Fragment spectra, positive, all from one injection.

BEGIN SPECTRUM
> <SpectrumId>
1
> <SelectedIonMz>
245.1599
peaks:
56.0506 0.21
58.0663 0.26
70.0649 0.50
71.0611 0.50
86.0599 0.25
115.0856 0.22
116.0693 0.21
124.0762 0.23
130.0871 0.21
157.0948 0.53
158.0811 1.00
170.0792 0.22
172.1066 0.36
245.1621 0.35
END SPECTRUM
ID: Likely formula C10H20N4O3 ([M+H]+, ion C10H21N4O3+). Likely class: Carboxylic acids and derivatives. Confidence 0.76.
Fragment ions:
  56.0506 = C3H6N+
  70.0649 = C4H8N+
  71.0611 = C3H7N2+
  86.0599 = C4H8NO+
  115.0856 = C5H11N2O+
  124.0762 = C7H10NO+
  130.0871 = C6H12NO2+
  158.0811 = C7H12NO3+ (loss of C3H9N3)
  172.1066 = C7H14N3O2+ (loss of C3H7NO)
  245.1621 = C10H21N4O3+ precursor

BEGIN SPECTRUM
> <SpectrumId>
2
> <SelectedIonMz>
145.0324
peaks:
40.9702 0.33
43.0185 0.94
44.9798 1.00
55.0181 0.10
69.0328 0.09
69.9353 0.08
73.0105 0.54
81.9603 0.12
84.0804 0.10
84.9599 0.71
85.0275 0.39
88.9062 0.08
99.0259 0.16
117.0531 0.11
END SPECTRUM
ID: Neutral losses: CH2O2 to 99.0259. Low-mass fragments fit 55.0181 C3H3O+, 43.0185 C2H3O+. Formula: undetermined. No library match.

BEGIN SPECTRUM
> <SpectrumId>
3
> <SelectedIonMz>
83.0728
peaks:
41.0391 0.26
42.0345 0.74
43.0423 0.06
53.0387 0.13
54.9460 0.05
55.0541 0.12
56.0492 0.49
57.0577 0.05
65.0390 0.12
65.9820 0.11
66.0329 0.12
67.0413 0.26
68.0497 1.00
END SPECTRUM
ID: Low-mass fragments fit 68.0497 C4H6N+, 56.0492 C3H6N+, 55.0541 C4H7+, 53.0387 C4H5+, 42.0345 C2H4N+, 41.0391 C3H5+. Formula: undetermined. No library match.

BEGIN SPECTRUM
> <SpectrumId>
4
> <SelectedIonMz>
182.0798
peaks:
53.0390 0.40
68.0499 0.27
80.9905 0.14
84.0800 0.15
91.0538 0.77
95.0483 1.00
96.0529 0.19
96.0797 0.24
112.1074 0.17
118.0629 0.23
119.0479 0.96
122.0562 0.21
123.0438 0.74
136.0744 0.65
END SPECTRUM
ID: Likely formula C9H11NO3 ([M+H]+, ion C9H12NO3+). Confidence 0.82.
Fragment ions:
  53.0390 = C4H5+
  68.0499 = C4H6N+
  84.0800 = C5H10N+ (loss of C4H2O3)
  91.0538 = C7H7+ (loss of C2H5NO3)
  95.0483 = C6H7O+ (loss of C3H5NO2)
  96.0797 = C6H10N+ (loss of C3H2O3)
  119.0479 = C8H7O+ (loss of CH5NO2)
  123.0438 = C7H7O2+ (loss of C2H5NO)
  136.0744 = C8H10NO+ (loss of CH2O2)
Structure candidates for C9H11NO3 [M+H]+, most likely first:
  Tyrosine, NC(Cc1ccc(O)cc1)C(=O)O: 0.24
  o-Tyrosine, NC(Cc1ccccc1O)C(=O)O: 0.05
  3-Hydroxyphenylalanine, NC(Cc1cccc(O)c1)C(=O)O: 0.03
  none of these: 0.68

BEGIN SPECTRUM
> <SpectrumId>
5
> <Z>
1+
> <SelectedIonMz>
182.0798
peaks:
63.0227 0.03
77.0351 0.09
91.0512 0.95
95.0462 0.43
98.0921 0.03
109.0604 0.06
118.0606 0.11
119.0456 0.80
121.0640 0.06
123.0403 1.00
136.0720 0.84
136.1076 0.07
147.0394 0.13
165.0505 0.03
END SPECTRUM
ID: Ion formula C9H12NO3+; adduct and structure open. Some main peaks are unassigned, so the spectrum may be mixed.

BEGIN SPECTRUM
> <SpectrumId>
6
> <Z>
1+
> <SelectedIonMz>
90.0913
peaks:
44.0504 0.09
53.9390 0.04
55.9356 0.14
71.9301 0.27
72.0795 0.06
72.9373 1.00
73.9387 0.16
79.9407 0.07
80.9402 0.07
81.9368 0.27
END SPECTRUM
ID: Ion formula C4H12NO+; adduct and structure open. Some main peaks are unassigned, so the spectrum may be mixed.

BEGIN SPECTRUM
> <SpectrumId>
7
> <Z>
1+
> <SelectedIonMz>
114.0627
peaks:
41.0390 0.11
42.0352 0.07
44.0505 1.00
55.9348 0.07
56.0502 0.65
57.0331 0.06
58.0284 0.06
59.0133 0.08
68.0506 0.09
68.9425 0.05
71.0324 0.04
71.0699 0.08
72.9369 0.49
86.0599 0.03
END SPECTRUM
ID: Formula: undetermined. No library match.

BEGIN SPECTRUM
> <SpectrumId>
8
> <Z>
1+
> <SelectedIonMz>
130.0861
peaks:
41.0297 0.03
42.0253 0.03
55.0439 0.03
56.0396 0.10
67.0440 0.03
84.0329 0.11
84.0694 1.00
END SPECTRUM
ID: Ion formula C6H12NO2+; adduct and structure open. Some main peaks are unassigned, so the spectrum may be mixed.

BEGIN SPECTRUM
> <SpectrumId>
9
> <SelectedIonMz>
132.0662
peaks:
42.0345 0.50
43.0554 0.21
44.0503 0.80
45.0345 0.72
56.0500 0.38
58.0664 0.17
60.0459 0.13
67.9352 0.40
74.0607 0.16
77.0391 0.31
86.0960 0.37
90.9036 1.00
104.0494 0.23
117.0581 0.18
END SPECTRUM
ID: Best ion formula, uncertain: C5H10NO3+. Confidence 0.80.
Fragment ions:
  42.0345 = C2H4N+ (loss of C3H6O3)
  43.0554 = C3H7+ (loss of C2H3NO3)
  44.0503 = C2H6N+ (loss of C3H4O3)
  45.0345 = C2H5O+ (loss of C3H5NO2)
  56.0500 = C3H6N+ (loss of C2H4O3)
  74.0607 = C3H8NO+ (loss of C2H2O2)

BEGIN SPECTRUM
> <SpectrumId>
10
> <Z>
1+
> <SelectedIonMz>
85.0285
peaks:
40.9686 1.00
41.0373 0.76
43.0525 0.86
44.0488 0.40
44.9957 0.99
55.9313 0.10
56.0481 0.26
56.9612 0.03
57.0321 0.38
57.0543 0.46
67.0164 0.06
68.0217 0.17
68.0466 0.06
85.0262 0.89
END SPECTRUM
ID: Low-mass fragments fit 57.0321 C3H5O+, 41.0373 C3H5+. Formula: undetermined. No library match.

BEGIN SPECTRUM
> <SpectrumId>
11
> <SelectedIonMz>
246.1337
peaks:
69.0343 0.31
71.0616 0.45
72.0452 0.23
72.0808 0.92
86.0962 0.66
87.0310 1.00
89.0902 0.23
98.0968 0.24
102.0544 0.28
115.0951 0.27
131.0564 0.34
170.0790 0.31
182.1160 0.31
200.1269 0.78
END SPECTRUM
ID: Best ion formula, uncertain: C11H20NO5+. Confidence 0.87.
Fragment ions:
  69.0343 = C4H5O+
  72.0452 = C3H6NO+
  72.0808 = C4H10N+
  86.0962 = C5H12N+
  98.0968 = C6H12N+
  102.0544 = C4H8NO2+
  182.1160 = C10H16NO2+ (loss of CH2O2 + H2O)
  200.1269 = C10H18NO3+ (loss of CH2O2)

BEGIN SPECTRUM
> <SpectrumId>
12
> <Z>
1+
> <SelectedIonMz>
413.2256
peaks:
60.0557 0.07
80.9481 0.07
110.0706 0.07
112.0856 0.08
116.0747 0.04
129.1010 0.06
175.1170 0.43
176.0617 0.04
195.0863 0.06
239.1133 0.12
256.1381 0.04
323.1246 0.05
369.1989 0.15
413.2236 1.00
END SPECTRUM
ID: Best ion formula, uncertain: C16H29N8O5+. Confidence 0.57.
Fragment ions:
  110.0706 = C5H8N3+
  112.0856 = C5H10N3+
  129.1010 = C6H13N2O+
  195.0863 = C8H11N4O2+
  239.1133 = C10H15N4O3+
  369.1989 = C14H25N8O4+ (loss of C2H4O)
  413.2236 = C16H29N8O5+ precursor
Structure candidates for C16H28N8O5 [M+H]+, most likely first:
  threonylhistidylarginine, CC(O)C(N)C(=O)NC(Cc1cnc[nH]1)C(=O)NC(CCCN=C(N)N)C(=O)O: 0.29
  CC(O)C(NC(=O)C(N)Cc1cnc[nH]1)C(=O)NC(CCCN=C(N)N)C(=O)O: 0.16
  none of these: 0.55

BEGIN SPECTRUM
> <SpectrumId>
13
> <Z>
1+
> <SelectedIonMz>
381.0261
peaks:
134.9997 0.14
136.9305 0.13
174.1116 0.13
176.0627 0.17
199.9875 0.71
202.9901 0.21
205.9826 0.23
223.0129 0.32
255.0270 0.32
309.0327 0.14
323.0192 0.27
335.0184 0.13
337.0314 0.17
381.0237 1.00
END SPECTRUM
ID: Formula candidates: C10H14N4O8PS+ (83% of fragment height). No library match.

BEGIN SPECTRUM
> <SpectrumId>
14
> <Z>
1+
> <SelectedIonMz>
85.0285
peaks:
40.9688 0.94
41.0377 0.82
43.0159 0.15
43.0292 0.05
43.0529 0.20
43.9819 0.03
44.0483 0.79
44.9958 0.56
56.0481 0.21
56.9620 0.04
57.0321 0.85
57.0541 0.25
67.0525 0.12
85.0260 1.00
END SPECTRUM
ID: Neutral losses: CO2 to 41.0377. Low-mass fragments fit 57.0321 C3H5O+, 41.0377 C3H5+. Formula: undetermined. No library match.

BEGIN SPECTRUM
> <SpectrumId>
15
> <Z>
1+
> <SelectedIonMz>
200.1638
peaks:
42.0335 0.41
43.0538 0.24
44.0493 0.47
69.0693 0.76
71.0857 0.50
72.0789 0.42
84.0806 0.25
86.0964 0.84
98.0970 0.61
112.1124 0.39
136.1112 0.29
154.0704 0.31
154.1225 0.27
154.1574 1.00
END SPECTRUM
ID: Likely formula C11H21NO2 ([M+H]+, ion C11H22NO2+). Confidence 0.91.
Fragment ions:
  42.0335 = C2H4N+
  43.0538 = C3H7+
  44.0493 = C2H6N+
  69.0693 = C5H9+
  71.0857 = C5H11+
  84.0806 = C5H10N+
  86.0964 = C5H12N+
  98.0970 = C6H12N+
  112.1124 = C7H14N+ (loss of C4H8O2)
  136.1112 = C9H14N+ (loss of C2H8O2)
  154.1225 = C9H16NO+ (loss of C2H6O)

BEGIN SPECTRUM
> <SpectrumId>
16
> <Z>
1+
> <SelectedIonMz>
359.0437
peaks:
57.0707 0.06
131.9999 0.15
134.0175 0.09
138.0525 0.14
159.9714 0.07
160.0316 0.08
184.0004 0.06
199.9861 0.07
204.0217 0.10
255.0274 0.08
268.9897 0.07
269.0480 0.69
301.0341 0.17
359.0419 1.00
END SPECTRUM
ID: Low-mass fragments fit 57.0707 C4H9+. Formula: undetermined. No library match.

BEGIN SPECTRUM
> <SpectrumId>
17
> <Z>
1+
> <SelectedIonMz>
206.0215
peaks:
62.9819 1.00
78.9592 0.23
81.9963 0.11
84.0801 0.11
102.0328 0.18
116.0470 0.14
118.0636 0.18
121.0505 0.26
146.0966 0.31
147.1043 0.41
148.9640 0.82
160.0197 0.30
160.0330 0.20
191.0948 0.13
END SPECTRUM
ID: Formula: undetermined. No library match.

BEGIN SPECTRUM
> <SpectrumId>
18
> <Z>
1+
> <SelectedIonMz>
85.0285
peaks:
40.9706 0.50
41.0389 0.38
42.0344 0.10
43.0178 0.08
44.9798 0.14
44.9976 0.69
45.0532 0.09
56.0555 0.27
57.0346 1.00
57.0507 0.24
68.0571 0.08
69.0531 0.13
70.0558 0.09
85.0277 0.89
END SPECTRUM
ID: Neutral losses: CO to 57.0346, CO2 to 41.0389. Low-mass fragments fit 57.0346 C3H5O+, 43.0178 C2H3O+, 41.0389 C3H5+. Formula: undetermined. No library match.

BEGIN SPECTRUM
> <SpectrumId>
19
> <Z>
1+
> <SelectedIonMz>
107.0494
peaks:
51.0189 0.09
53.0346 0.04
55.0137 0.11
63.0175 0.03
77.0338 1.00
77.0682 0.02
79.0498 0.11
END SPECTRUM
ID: Ion formula C7H7O+; adduct and structure open. Some main peaks are unassigned, so the spectrum may be mixed.

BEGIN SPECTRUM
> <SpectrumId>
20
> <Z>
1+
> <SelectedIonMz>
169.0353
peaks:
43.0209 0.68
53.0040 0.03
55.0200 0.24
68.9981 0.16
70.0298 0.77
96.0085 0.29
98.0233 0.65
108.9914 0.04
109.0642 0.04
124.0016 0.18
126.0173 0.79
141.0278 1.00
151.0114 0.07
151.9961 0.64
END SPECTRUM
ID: Likely formula C5H4N4O3 ([M+H]+, ion C5H5N4O3+).

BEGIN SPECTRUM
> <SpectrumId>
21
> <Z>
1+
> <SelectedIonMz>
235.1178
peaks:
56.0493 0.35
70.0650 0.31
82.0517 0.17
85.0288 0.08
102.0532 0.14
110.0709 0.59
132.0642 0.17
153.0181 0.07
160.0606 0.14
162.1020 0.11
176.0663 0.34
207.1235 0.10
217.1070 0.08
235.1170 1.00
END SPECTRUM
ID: Likely Cyclo(his-pro), O=C1C(Cc2cnc[nH]2)N=C(O)C2CCCN12 (C11H14N4O2, [M+H]+). Likely class: Carboxylic acids and derivatives. Confidence 0.76.
Fragment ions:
  56.0493 = C3H6N+
  70.0650 = C4H8N+ pyrrolinium (proline/pyrrolidine immonium)
  85.0288 = C4H5O2+
  110.0709 = C5H8N3+ histidine immonium
  162.1020 = C9H12N3+ (loss of C2H3NO2)
  207.1235 = C10H15N4O+ (loss of CO)
  217.1070 = C11H13N4O+ (loss of H2O)
  235.1170 = C11H15N4O2+ precursor
Structure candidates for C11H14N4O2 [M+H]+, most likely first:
  Cyclo(his-pro), O=C1C(Cc2cnc[nH]2)N=C(O)C2CCCN12: 0.76
  none of these: 0.24

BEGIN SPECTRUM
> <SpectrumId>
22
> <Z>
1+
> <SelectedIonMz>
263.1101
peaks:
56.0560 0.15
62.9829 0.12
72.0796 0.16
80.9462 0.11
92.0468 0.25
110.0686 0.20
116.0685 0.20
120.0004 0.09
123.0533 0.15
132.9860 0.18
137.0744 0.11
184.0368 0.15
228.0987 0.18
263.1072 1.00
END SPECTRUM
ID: Low-mass fragments fit 72.0796 C4H10N+. Formula: undetermined. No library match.

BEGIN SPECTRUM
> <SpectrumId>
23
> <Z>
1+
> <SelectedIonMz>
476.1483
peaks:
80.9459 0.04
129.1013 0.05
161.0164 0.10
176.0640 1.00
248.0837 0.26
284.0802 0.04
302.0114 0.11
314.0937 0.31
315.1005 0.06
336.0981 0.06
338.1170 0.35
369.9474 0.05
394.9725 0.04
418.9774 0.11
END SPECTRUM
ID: Neutral losses: C6H10O5 to 314.0937. Formula candidates: C22H26N3O7S+ (76% of fragment height). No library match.

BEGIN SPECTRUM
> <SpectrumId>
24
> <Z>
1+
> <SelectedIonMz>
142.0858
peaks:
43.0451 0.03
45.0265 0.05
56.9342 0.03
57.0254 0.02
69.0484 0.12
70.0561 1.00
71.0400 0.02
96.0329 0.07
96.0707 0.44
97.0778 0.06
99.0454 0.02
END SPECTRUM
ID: Best ion formula, uncertain: C7H12NO2+. Some main peaks are unassigned, so the spectrum may be mixed.

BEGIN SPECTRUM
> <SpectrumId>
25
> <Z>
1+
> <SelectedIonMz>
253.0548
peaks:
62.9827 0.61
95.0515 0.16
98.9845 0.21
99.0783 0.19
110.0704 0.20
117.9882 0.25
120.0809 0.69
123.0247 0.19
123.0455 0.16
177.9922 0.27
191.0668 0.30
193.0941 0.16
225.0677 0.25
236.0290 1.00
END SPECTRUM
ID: Neutral losses: NH3 to 236.0290. Formula: undetermined. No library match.

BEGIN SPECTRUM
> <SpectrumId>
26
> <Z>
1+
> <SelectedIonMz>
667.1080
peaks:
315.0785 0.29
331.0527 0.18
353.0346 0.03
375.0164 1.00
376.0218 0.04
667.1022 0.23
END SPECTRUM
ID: Formula candidates: C35H23O14+ (100% of fragment height); C28H27O19+ (100% of fragment height). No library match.

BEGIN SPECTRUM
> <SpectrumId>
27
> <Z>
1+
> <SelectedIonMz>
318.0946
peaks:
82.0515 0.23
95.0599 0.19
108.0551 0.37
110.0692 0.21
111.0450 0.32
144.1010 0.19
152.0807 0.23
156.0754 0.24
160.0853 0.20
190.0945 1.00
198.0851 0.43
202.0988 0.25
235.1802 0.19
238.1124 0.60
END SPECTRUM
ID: Low-mass fragments fit 111.0450 C6H7O2+, 95.0599 C5H7N2+. Formula: undetermined. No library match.

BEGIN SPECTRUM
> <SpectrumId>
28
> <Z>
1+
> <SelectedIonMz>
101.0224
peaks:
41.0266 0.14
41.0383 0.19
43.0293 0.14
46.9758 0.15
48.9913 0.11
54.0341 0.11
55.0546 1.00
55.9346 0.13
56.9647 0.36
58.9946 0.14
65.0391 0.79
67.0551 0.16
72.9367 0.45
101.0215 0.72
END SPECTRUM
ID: Low-mass fragments fit 41.0383 C3H5+. Formula: undetermined. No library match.

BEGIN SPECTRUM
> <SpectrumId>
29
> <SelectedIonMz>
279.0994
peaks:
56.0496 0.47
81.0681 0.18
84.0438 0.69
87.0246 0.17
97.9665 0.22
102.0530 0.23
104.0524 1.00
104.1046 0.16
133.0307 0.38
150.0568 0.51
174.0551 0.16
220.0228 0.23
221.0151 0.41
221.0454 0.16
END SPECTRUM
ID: Likely gamma-Glutamylmethionine, CSCCC(NC(=O)CCC(N)C(=O)O)C(=O)O or a close isomer (C10H18N2O5S, [M+H]+). Confidence 0.73.
Fragment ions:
  56.0496 = C3H6N+
  84.0438 = C4H6NO+
  104.0524 = C4H10NS+
  133.0307 = C5H9O2S+
  150.0568 = C5H12NO2S+
  174.0551 = C10H8NO2+
Structure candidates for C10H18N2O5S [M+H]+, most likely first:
  gamma-Glutamylmethionine, CSCCC(NC(=O)CCC(N)C(=O)O)C(=O)O: 0.19
  Glu-Met, CSCCC(NC(=O)C(N)CCC(=O)O)C(=O)O: 0.18
  none of these: 0.63

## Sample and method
Organism: Homo sapiens
Instrument: 6545 Q-TOF LC/MS
Study: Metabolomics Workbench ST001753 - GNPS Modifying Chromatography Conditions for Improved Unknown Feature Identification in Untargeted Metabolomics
